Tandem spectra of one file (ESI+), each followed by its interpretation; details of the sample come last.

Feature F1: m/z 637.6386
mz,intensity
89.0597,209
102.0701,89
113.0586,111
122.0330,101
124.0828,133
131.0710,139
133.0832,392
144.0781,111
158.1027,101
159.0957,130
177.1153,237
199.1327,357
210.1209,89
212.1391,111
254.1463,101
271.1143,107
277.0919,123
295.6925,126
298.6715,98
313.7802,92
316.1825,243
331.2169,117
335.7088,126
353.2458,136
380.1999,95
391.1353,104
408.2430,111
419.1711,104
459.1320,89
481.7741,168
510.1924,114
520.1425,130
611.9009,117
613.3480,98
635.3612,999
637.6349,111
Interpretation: Small ions: 131.0710 C6H11O3+, 89.0597 C4H9O2+. Retention 4.2 min.

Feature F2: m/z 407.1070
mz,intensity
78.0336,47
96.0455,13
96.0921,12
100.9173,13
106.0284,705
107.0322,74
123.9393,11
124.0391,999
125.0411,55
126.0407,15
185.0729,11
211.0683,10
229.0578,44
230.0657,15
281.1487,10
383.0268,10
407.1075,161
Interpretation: Unknown. Retention 4.2 min.

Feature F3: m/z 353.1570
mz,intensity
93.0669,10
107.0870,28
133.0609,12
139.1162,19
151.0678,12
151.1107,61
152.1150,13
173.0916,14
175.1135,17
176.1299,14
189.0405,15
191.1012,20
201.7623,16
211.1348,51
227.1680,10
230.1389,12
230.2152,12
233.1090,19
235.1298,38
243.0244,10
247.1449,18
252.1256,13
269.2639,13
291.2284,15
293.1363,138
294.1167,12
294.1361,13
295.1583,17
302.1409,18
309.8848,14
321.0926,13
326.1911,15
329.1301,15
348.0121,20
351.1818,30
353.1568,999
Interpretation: Best ion formula, uncertain: C16H26NaO7+. Retention 4.2 min.

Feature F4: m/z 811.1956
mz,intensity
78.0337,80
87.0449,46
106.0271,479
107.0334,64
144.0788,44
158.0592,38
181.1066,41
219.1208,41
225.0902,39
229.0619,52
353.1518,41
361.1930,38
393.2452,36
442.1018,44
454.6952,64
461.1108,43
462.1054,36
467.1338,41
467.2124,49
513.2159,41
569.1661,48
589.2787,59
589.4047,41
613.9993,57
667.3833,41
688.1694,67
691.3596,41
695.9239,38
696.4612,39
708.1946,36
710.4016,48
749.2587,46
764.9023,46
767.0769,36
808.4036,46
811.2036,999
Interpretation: Ion C42H31N6O12+, likely [M+H]+ of C42H30N6O12; structure open. Retention 4.2 min.
Ranked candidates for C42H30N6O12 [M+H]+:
0.47 inositol hexanicotinate, O=C(OC1C(OC(=O)c2cccnc2)C(OC(=O)c2cccnc2)C(OC(=O)c2cccnc2)C(OC(=O)c2cccnc2)C1OC(=O)c1cccnc1)c1cccnc1
0.10 O=C(OC1C(OC(=O)c2cccnc2)C(OC(=O)c2cccnc2)C(OC(=O)c2ccccn2)C(OC(=O)c2cccnc2)C1OC(=O)c1cccnc1)c1cccnc1
0.06 O=C(OC1C(OC(=O)c2cccnc2)C(OC(=O)c2cccnc2)C(OC(=O)c2cccnc2)C(OC(=O)c2cccnc2)C1OC(=O)c1cccnc1)c1ccncc1
0.37 not listed
Peaks:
811.2036 precursor
442.1018 C24H16N3O6+
225.0902 C15H13O2+
158.0592 C10H8NO+
106.0271 C4H2N4+•
87.0449 C4H7O2+
78.0337 C5H4N+

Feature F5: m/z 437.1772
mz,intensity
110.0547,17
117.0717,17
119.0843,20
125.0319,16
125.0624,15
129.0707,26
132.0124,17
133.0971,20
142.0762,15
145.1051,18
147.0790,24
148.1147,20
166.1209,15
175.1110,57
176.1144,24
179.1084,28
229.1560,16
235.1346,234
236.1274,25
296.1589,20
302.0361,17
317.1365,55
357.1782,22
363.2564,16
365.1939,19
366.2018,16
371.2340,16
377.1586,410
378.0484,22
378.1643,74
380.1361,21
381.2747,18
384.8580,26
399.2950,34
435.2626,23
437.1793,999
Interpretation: The ion is C20H30NaO9+. This scan alone may not settle the call. Retention 4.3 min.
Peaks:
437.1793 precursor
175.1110 C12H15O+
119.0843 C9H11+

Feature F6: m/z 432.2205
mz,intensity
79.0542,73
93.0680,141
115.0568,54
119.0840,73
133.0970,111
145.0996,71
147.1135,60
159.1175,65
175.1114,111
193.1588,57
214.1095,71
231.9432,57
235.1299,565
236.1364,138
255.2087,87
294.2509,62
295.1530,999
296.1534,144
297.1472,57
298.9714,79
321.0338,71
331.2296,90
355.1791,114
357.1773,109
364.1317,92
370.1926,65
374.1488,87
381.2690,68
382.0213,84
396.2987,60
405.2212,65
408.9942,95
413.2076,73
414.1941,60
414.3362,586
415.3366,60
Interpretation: Best ion formula, uncertain: C20H34NO9+. This scan alone may not settle the call. Much of the strong signal is not assigned to this ion. Retention 4.3 min.

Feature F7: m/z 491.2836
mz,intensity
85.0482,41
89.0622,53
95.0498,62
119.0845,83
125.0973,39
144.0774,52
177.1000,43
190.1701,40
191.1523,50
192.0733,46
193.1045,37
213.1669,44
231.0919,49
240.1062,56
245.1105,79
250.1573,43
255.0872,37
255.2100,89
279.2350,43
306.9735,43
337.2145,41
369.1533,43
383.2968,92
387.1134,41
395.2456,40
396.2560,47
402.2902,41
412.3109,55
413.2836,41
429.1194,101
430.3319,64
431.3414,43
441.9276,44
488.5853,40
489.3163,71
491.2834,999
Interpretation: Best ion formula, uncertain: C22H44NaO10+. Another ion of the same compound would help confirm this. Retention 4.3 min.

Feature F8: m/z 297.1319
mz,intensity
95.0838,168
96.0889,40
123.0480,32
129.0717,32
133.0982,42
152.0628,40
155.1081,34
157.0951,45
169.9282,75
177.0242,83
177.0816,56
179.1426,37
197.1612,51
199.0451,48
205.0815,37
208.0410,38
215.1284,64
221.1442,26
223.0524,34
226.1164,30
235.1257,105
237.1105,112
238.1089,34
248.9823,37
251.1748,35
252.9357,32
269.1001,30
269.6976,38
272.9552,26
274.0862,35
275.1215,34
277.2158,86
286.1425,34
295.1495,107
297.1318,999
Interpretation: The ion is C13H22NaO6+. This scan alone may not settle the call. Retention 4.3 min.

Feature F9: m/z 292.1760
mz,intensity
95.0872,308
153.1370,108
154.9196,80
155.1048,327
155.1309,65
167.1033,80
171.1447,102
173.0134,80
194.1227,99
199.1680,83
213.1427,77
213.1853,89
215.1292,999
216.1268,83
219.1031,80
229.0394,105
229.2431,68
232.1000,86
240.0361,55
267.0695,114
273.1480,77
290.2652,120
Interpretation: The ion is C13H26NO6+. This scan alone may not settle the call. Much of the strong signal is not assigned to this ion. Retention 4.3 min.

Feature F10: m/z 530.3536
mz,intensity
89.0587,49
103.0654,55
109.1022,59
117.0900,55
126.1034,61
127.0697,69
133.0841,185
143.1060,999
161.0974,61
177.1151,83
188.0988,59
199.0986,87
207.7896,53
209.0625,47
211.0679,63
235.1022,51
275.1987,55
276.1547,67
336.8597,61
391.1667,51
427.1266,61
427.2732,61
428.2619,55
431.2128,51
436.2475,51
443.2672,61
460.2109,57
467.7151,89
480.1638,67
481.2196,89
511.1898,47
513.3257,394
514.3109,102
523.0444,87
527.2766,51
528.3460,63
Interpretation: Tentatively CCCCCC(=O)OCCOCCOCCOCCOCCOCCOCCOCCOCCO (C24H48O11, [M+NH4]+). This scan alone may not settle the call. Retention 4.3 min.
Ranked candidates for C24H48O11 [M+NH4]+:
0.65 CCCCCC(=O)OCCOCCOCCOCCOCCOCCOCCOCCOCCO
0.35 not listed
Peaks:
513.3257 C24H49O11+ loss of NH3
428.2619 C22H38NO7+ loss of C2H14O4
275.1987 C18H27O2+
143.1060 C8H15O2+
117.0900 C6H13O2+
89.0587 C4H9O2+

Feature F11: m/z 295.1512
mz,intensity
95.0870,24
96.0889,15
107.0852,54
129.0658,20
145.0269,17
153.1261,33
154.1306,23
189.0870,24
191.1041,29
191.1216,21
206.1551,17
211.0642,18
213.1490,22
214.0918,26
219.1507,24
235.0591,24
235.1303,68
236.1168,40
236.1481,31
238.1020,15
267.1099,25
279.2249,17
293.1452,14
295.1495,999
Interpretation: Best ion formula, uncertain: C14H24NaO5+. Retention 4.4 min.

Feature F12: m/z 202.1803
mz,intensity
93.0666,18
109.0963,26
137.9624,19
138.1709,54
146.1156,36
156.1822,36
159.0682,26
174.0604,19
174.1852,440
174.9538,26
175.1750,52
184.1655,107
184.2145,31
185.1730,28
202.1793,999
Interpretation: Ion C11H24NO2+, likely [M+H]+ of C11H23NO2; structure open. This scan alone may not settle the call. Retention 4.4 min.
Ranked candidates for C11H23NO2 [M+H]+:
0.14 11-aminoundecanoicacid, NCCCCCCCCCCC(=O)O
0.86 not listed
Peaks:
202.1793 precursor
174.1852 C10H24NO+ loss of CO

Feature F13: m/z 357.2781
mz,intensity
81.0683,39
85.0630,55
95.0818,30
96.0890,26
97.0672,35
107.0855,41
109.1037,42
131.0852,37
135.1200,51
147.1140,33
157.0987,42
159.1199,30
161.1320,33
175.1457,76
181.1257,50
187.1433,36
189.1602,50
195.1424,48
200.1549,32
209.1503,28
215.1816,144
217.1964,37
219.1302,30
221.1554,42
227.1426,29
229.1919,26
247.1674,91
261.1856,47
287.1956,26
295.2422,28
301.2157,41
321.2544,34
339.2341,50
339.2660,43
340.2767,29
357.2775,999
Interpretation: The ion is C24H37O2+. Retention 4.4 min.

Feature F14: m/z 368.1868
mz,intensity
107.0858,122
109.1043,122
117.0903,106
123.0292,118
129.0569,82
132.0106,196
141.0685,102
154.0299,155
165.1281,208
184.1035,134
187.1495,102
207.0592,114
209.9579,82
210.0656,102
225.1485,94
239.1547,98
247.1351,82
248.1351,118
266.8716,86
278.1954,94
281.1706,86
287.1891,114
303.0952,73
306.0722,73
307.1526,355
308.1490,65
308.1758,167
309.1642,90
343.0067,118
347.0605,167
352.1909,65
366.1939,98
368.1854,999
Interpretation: Best ion formula, uncertain: C22H26NO4+. This scan alone may not settle the call. Retention 4.5 min.

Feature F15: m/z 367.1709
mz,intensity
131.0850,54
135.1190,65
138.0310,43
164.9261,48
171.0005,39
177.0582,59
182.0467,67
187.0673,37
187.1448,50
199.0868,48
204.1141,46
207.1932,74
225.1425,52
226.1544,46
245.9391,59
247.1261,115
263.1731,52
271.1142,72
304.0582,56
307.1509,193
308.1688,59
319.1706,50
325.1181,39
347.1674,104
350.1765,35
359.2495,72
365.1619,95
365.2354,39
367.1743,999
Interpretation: Best ion formula, uncertain: C17H28NaO7+. This scan alone may not settle the call. Retention 4.5 min.

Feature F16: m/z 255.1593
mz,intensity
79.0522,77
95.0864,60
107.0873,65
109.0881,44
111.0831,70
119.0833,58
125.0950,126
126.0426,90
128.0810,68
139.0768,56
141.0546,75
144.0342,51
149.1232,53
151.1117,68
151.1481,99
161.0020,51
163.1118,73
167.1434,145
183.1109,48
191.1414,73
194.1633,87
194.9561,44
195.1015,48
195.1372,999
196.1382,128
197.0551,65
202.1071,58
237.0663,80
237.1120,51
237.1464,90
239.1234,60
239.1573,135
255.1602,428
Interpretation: Best ion formula, uncertain: C14H23O4+. Retention 4.5 min.
Peaks:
255.1602 precursor
195.1372 C12H19O2+ loss of C2H4O2
195.1015 C11H15O3+ loss of C3H8O
167.1434 C11H19O+ loss of C3H4O3
163.1118 C11H15O+ loss of C3H8O3
151.1481 C11H19+ loss of C3H4O4
151.1117 C10H15O+ loss of C4H8O3
141.0546 C7H9O3+ loss of C7H14O
125.0950 C8H13O+ loss of C6H10O3

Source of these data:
Organism: Homo sapiens
Instrument: maXis
Study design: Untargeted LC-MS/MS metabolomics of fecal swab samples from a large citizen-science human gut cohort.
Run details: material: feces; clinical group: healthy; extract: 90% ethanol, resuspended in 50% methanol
Project: AmericanGut3K dataset
